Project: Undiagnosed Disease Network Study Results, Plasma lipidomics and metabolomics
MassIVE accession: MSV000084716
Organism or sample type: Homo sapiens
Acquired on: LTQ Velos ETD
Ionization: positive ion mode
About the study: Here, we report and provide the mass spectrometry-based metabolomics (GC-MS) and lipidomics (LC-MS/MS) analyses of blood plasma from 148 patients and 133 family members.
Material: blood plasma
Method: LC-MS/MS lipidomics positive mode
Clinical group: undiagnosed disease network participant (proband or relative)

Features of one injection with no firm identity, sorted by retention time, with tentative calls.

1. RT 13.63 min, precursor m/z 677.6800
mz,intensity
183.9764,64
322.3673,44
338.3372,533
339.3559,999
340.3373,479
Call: Tentative composition C44H87N2O2+. What was isolated is the M+2 isotope of that ion.

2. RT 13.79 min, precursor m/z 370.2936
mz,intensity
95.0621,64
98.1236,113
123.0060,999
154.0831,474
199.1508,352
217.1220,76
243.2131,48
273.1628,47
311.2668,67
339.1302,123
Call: Tentative composition C21H40NO4+. This scan alone may not settle the call. Some main peaks are unassigned, so the spectrum may be mixed.

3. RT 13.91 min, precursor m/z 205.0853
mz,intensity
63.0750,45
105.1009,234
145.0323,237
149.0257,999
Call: Tentative composition C12H13O3+. Some main peaks are unassigned, so the spectrum may be mixed.

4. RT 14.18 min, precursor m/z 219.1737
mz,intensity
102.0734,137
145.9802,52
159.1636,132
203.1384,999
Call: Tentative composition C15H23O+. This scan alone may not settle the call. Some main peaks are unassigned, so the spectrum may be mixed.

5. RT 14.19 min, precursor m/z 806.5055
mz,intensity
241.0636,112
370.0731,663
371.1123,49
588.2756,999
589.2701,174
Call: Tentative composition C48H69N3NaO6+. This scan alone may not settle the call.

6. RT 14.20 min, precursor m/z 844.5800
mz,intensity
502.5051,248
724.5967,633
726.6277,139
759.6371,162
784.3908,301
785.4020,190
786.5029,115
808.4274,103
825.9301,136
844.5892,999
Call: Tentative composition C49H83NO8P+. This scan alone may not settle the call.

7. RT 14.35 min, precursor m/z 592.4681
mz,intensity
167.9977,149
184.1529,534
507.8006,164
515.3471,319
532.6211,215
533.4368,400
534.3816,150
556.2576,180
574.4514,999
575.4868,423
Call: Ion formula C32H67NO6P+; adduct and structure open. This scan alone may not settle the call.

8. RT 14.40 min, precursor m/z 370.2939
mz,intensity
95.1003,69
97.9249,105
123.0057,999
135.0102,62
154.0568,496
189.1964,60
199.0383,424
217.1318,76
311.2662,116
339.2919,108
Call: Tentative composition C21H40NO4+. This scan alone may not settle the call. Some main peaks are unassigned, so the spectrum may be mixed.

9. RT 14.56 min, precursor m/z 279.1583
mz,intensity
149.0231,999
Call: [M+H]+ of C16H22O4; a weak lead is Dibutyl phthalate, CCCCOC(=O)c1ccccc1C(=O)OCCCC or something close to it. Estimated probability 0.52.
Ranked candidates for C16H22O4 [M+H]+: Dibutyl phthalate, CCCCOC(=O)c1ccccc1C(=O)OCCCC: 52%; Diisobutyl phthalate, CC(C)COC(=O)c1ccccc1C(=O)OCC(C)C: 7%; MEHP, CCCCC(CC)COC(=O)c1ccccc1C(=O)O: 5%; other: 36%
Annotated peaks: m/z 149.0231 C8H5O3+

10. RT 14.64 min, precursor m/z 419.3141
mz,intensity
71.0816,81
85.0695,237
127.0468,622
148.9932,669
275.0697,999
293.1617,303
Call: Tentative composition C26H43O4+. This scan alone may not settle the call. Some main peaks are unassigned, so the spectrum may be mixed.

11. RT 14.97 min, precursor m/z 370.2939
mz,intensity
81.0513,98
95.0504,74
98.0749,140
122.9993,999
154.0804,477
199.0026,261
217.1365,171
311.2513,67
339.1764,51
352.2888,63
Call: Tentative composition C21H40NO4+.

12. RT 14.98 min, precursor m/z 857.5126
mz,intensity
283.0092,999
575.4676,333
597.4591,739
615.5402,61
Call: A weak lead: PI 34:2, C43H79O13P, [M+Na]+. This scan alone may not settle the call. Estimated probability 0.68.
Annotated peaks: m/z 283.0092 C11H7O9+; m/z 575.4676 C36H63O5+

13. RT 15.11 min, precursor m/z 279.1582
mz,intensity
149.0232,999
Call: Likely formula C16H22O4 ([M+H]+, ion C16H23O4+). Class: Benzene and substituted derivatives. Estimated probability 0.90.
Ranked candidates for C16H22O4 [M+H]+: Diisobutyl phthalate, CC(C)COC(=O)c1ccccc1C(=O)OCC(C)C: 29%; Dibutyl phthalate, CCCCOC(=O)c1ccccc1C(=O)OCCCC: 8%; Octyl hydrogen phthalate, CCCCCCCCOC(=O)c1ccccc1C(=O)O: 7%; other: 56%
Annotated peaks: m/z 149.0232 C8H5O3+

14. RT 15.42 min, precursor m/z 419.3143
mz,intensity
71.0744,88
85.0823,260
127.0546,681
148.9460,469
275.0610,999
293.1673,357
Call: Tentative composition C26H43O4+. This scan alone may not settle the call. Some main peaks are unassigned, so the spectrum may be mixed.

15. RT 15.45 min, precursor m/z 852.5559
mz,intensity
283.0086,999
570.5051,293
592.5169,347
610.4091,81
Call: Tentative composition C43H83NO13P+. Estimated probability 0.53.
Annotated peaks: m/z 283.0086 C11H7O9+; m/z 570.5051 C34H68NO5+; m/z 610.4091 C30H61NO9P+

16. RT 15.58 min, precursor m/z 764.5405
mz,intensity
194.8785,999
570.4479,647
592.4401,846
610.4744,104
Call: Tentative composition C40H79NO10P+. This scan alone may not settle the call.

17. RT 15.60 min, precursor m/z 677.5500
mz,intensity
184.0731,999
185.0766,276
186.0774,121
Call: Tentative composition C37H76N2O6P+. What was isolated is the M+2 isotope of that ion. Estimated probability 0.54.

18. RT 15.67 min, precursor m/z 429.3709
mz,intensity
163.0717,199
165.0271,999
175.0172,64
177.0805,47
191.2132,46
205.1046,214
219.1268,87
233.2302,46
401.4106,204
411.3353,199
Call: Ion formula C29H49O2+; adduct and structure open. This scan alone may not settle the call. Some main peaks are unassigned, so the spectrum may be mixed.

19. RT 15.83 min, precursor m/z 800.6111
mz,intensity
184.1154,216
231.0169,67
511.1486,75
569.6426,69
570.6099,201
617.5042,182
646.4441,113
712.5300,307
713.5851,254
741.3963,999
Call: Tentative composition C45H87NO8P+. This scan alone may not settle the call.

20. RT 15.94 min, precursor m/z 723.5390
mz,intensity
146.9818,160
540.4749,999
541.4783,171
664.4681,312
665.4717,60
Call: A weak lead: SM 34:2;O2, C39H77N2O6P, [M+Na]+. Estimated probability 0.53.
Annotated peaks: m/z 146.9818 C2H5NaO4P+; m/z 664.4681 C36H68NNaO6P+ (loss of C3H9N)

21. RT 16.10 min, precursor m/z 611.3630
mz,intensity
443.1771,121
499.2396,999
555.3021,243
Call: Tentative composition C40H52O3P+. Class: Benzene and substituted derivatives. Estimated probability 0.66.
Ranked candidates for C40H51O3P [M+H]+: CC(C)(C)c1ccc(OP(Oc2ccc(-c3ccccc3)cc2)Oc2ccc(C(C)(C)C)cc2C(C)(C)C)c(C(C)(C)C)c1 (in silico): 10%; other: 90%
Annotated peaks: m/z 443.1771 C28H28O3P+; m/z 499.2396 C32H36O3P+; m/z 555.3021 C36H44O3P+ (loss of C4H8)

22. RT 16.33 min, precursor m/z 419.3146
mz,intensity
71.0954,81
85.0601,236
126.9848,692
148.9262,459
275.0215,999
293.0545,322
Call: Tentative composition C26H43O4+. This scan alone may not settle the call. Some main peaks are unassigned, so the spectrum may be mixed.

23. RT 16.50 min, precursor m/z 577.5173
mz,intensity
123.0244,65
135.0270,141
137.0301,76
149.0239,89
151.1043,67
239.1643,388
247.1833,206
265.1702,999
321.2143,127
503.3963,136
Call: Ion formula C37H69O4+; adduct and structure open. This scan alone may not settle the call.

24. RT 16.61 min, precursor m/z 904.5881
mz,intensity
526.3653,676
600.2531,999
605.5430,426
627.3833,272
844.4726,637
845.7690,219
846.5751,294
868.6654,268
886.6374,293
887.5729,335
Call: Tentative composition C47H87NO13P+. This scan alone may not settle the call.

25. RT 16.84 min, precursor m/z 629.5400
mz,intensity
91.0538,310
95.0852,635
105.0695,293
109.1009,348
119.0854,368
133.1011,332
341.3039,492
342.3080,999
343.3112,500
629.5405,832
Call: Tentative composition C41H71O4+. What was isolated is the M+2 isotope of that ion. Estimated probability 0.68.

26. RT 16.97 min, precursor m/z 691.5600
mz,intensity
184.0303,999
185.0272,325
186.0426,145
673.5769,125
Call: Likely inorganic or metal-containing ion. This scan alone may not settle the call. Estimated probability 0.68.

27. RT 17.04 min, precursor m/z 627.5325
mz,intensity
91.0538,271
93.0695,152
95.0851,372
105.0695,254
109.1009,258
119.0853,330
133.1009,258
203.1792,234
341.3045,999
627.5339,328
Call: Tentative composition C41H71O4+.
Annotated peaks: m/z 91.0538 C7H7+; m/z 93.0695 C7H9+; m/z 95.0851 C7H11+; m/z 105.0695 C8H9+; m/z 109.1009 C8H13+; m/z 119.0853 C9H11+; m/z 133.1009 C10H13+; m/z 203.1792 C15H23+; m/z 341.3045 C21H41O3+; m/z 627.5339 C41H71O4+ precursor

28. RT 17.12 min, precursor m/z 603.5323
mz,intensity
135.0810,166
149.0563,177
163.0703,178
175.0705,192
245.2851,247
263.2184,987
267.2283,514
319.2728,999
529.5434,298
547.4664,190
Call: Tentative composition C39H71O4+. This scan alone may not settle the call. Some main peaks are unassigned, so the spectrum may be mixed.

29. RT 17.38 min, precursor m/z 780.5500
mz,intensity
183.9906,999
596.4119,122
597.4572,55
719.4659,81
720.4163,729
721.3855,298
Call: Tentative composition C44H79NO8P+. This scan alone may not settle the call.

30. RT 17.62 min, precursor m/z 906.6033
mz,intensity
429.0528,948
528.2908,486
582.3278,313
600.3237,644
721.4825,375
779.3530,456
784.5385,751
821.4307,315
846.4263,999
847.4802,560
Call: Tentative composition C47H89NO13P+. Another ion of the same compound would help confirm this.

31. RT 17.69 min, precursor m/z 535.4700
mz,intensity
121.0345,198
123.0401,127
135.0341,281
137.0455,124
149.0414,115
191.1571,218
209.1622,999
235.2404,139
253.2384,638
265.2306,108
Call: Ion formula C34H63O4+; adduct and structure open. This scan alone may not settle the call. Some main peaks are unassigned, so the spectrum may be mixed.

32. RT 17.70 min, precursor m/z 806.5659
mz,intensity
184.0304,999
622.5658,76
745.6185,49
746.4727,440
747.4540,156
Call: Likely formula C46H80NO8P ([M+H]+, ion C46H81NO8P+). This scan alone may not settle the call. Estimated probability 0.76.

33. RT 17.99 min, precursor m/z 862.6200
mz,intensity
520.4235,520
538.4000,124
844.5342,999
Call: Ion formula C46H88NO13+; adduct and structure open. This scan alone may not settle the call. Some main peaks are unassigned, so the spectrum may be mixed.

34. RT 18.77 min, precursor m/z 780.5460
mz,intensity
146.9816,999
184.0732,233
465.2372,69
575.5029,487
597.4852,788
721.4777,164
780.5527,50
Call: Likely formula C42H80NO8P ([M+Na]+, ion C42H80NNaO8P+). Estimated probability 0.83.
Annotated peaks: m/z 146.9816 C2H5NaO4P+; m/z 465.2372 C23H39NaO6P+; m/z 721.4777 C39H71NaO8P+ (loss of C3H9N); m/z 780.5527 C42H80NNaO8P+ precursor
